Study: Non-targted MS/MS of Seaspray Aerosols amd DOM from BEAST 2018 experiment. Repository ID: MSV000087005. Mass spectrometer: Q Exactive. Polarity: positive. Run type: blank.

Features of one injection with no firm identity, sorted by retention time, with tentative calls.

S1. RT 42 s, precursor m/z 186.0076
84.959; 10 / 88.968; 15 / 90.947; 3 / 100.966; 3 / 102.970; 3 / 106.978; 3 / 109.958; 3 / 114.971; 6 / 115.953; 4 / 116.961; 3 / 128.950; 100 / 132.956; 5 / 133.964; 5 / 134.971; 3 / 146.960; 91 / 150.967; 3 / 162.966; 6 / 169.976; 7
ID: Likely inorganic or metal-containing ion. Estimated probability 0.80.

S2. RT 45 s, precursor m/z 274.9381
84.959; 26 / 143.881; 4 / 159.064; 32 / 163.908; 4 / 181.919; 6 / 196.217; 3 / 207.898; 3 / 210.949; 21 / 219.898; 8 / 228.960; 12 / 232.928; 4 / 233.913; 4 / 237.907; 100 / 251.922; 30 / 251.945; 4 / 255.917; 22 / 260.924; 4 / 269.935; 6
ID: Likely inorganic or metal-containing ion. Estimated probability 0.80.

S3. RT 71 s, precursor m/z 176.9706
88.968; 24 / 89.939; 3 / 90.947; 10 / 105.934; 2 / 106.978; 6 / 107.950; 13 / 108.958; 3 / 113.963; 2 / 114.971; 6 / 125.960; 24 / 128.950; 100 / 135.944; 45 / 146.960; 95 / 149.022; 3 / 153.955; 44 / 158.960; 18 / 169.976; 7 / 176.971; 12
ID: Likely inorganic or metal-containing ion. Estimated probability 0.80.

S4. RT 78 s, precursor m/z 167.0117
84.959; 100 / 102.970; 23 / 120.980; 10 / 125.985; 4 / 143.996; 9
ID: Likely inorganic or metal-containing ion. Estimated probability 0.80.

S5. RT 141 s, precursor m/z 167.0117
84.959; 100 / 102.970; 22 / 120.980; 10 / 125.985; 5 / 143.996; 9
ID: Likely inorganic or metal-containing ion. Estimated probability 0.80.

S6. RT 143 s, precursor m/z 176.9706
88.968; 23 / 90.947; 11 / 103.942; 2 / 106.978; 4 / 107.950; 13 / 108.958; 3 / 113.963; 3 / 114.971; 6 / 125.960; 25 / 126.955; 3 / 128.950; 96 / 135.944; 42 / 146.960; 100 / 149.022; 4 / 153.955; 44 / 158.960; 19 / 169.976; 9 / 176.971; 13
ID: Likely inorganic or metal-containing ion. Estimated probability 0.80.

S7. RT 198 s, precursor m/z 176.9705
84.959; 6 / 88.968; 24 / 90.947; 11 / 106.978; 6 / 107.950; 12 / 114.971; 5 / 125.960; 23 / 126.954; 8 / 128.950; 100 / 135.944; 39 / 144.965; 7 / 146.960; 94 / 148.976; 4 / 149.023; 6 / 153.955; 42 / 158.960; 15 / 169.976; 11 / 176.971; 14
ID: Likely inorganic or metal-containing ion. Estimated probability 0.80.

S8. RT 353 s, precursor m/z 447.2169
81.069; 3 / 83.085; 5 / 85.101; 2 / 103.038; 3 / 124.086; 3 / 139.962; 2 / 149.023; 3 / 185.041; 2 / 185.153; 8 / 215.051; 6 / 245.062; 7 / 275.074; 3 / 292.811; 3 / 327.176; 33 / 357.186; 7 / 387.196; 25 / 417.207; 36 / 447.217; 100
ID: Ion C19H36NaO10+, likely [M+Na]+ of C19H36O10; structure open. This ion alone may not settle the call. Estimated probability 0.80.
Peaks: m/z 81.069 C6H9+; m/z 83.085 C6H11+; m/z 85.101 C6H13+; m/z 103.038 C4H7O3+; m/z 149.023 C8H5O3+; m/z 185.041 C6H10NaO5+; m/z 185.153 C11H21O2+; m/z 215.051 C7H12NaO6+; m/z 245.062 C8H14NaO7+; m/z 327.176 C15H28NaO6+ (loss of C4H8O4); m/z 357.186 C16H30NaO7+ (loss of C3H6O3); m/z 387.196 C17H32NaO8+ (loss of C2H4O2); m/z 417.207 C18H34NaO9+ (loss of CH2O); m/z 447.217 precursor

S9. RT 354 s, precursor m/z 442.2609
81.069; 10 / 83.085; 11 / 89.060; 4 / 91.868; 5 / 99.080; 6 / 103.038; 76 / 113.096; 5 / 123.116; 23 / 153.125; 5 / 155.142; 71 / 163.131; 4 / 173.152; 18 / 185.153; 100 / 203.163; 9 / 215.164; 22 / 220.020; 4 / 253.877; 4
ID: Ion C19H40NO10+, likely [M+NH4]+ of C19H36O10; structure open. Estimated probability 0.86.
Peaks: m/z 81.069 C6H9+; m/z 83.085 C6H11+; m/z 89.060 C4H9O2+; m/z 99.080 C6H11O+; m/z 103.038 C4H7O3+; m/z 113.096 C7H13O+; m/z 123.116 C9H15+; m/z 155.142 C10H19O+; m/z 173.152 C10H21O2+; m/z 185.153 C11H21O2+; m/z 203.163 C11H23O3+; m/z 215.164 C12H23O3+

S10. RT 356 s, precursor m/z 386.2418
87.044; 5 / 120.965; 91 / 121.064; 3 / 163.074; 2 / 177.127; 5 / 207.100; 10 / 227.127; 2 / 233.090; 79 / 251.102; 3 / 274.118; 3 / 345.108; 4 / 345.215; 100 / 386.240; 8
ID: Tentative composition C18H38NNaO4P+. This ion alone may not settle the call. Estimated probability 0.90.
Peaks: m/z 177.127 C12H17O+; m/z 233.090 C8H19NaO4P+ (loss of C10H19N); m/z 345.215 C16H35NaO4P+ (loss of C2H3N); m/z 386.240 precursor

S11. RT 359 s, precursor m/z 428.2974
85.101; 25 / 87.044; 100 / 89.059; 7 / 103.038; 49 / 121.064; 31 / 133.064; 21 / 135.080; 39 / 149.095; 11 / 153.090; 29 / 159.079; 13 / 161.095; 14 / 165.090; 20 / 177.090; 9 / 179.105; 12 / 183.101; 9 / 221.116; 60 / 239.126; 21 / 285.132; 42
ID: Tentatively 2-[2-[2-[2-(4-nonylphenoxy)ethoxy]ethoxy]ethoxy]acetic acid, CCCCCCCCCc1ccc(OCCOCCOCCOCC(=O)O)cc1 or a related isomer (C23H38O6, [M+NH4]+). Estimated probability 0.51.
Peaks: m/z 85.101 C6H13+; m/z 87.044 C4H7O2+; m/z 103.038 C4H7O3+; m/z 121.064 C8H9O+; m/z 133.064 C9H9O+; m/z 135.080 C9H11O+; m/z 149.095 C10H13O+; m/z 153.090 C9H13O2+; m/z 159.079 C11H11O+; m/z 161.095 C11H13O+; m/z 165.090 C10H13O2+; m/z 177.090 C11H13O2+; m/z 179.105 C11H15O2+; m/z 183.101 C10H15O3+; m/z 221.116 C13H17O3+; m/z 239.126 C13H19O4+ (loss of C10H23NO2); m/z 285.132 C14H21O6+ (loss of C9H21N)
Possible structures for C23H38O6 [M+NH4]+ (probability): 2-[2-[2-[2-(4-nonylphenoxy)ethoxy]ethoxy]ethoxy]acetic acid, CCCCCCCCCc1ccc(OCCOCCOCCOCC(=O)O)cc1 (0.13); CCC(C)CCC(CC)c1ccc(OCCOCCOCCOCC(=O)O)cc1 (0.04); none of these (0.83)

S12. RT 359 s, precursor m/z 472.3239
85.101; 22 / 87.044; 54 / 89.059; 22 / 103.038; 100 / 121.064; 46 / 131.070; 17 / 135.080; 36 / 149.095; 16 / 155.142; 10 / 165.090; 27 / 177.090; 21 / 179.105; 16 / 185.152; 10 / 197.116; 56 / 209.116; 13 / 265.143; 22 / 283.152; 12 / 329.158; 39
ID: Tentatively CCCCCCCCCc1ccc(OCCOCCOCCOCCOCC(=O)O)cc1 or a related isomer (C25H42O7, [M+NH4]+). Estimated probability 0.52.
Peaks: m/z 85.101 C6H13+; m/z 87.044 C4H7O2+; m/z 103.038 C4H7O3+; m/z 121.064 C8H9O+; m/z 131.070 C6H11O3+; m/z 135.080 C9H11O+; m/z 149.095 C10H13O+; m/z 155.142 C10H19O+; m/z 165.090 C10H13O2+; m/z 177.090 C11H13O2+; m/z 179.105 C11H15O2+; m/z 185.152 C11H21O2+; m/z 197.116 C11H17O3+; m/z 209.116 C12H17O3+; m/z 283.152 C15H23O5+ (loss of C10H23NO2); m/z 329.158 C16H25O7+ (loss of C9H21N)
Possible structures for C25H42O7 [M+NH4]+ (probability): CCCCCCCCCc1ccc(OCCOCCOCCOCCOCC(=O)O)cc1 (0.21); CCC(C)CCC(CC)c1ccc(OCCOCCOCCOCCOCC(=O)O)cc1 (0.09); CCCCCCC(C)(C)c1ccc(OCCOCCOCCOCCOCC(=O)O)cc1 (in silico) (0.05); none of these (0.65)

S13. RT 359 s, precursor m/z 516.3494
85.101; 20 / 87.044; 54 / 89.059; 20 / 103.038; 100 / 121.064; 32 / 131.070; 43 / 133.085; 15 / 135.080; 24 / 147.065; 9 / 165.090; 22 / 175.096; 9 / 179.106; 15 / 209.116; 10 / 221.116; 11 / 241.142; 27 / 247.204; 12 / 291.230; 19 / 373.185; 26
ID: Tentatively CCCCCCCCCc1ccc(OCCOCCOCCOCCOCCOCC(=O)O)cc1 or a related isomer (C27H46O8, [M+NH4]+). Estimated probability 0.52.
Peaks: m/z 85.101 C6H13+; m/z 87.044 C4H7O2+; m/z 103.038 C4H7O3+; m/z 121.064 C8H9O+; m/z 131.070 C6H11O3+; m/z 135.080 C9H11O+; m/z 147.065 C6H11O4+; m/z 165.090 C10H13O2+; m/z 175.096 C8H15O4+; m/z 179.106 C11H15O2+; m/z 209.116 C12H17O3+; m/z 221.116 C13H17O3+; m/z 241.142 C13H21O4+; m/z 247.204 C17H27O+; m/z 291.230 C19H31O2+; m/z 373.185 C18H29O8+ (loss of C9H21N)
Possible structures for C27H46O8 [M+NH4]+ (probability): CCCCCCCCCc1ccc(OCCOCCOCCOCCOCCOCC(=O)O)cc1 (0.42); CCC(C)CCC(CC)c1ccc(OCCOCCOCCOCCOCCOCC(=O)O)cc1 (0.08); none of these (0.50)

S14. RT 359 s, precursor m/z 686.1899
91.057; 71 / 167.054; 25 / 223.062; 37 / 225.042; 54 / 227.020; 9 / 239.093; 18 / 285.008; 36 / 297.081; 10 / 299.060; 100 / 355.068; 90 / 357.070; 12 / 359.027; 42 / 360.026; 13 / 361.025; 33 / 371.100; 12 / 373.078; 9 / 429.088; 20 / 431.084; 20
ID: Likely siloxane background ion. Estimated probability 0.95.

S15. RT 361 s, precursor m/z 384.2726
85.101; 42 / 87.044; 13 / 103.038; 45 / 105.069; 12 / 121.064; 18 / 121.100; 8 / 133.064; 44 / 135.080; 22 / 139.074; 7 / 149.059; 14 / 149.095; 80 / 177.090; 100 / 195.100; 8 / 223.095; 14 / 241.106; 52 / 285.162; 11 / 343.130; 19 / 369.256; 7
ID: Ion C21H38NO5+, likely [M+NH4]+ of C21H34O5; structure open. Estimated probability 0.89.
Peaks: m/z 85.101 C6H13+; m/z 87.044 C4H7O2+; m/z 103.038 C4H7O3+; m/z 105.069 C8H9+; m/z 121.064 C8H9O+; m/z 121.100 C9H13+; m/z 133.064 C9H9O+; m/z 135.080 C9H11O+; m/z 139.074 C8H11O2+; m/z 149.059 C9H9O2+; m/z 149.095 C10H13O+; m/z 177.090 C11H13O2+; m/z 195.100 C11H15O3+ (loss of C10H23NO2); m/z 241.106 C12H17O5+ (loss of C9H21N)
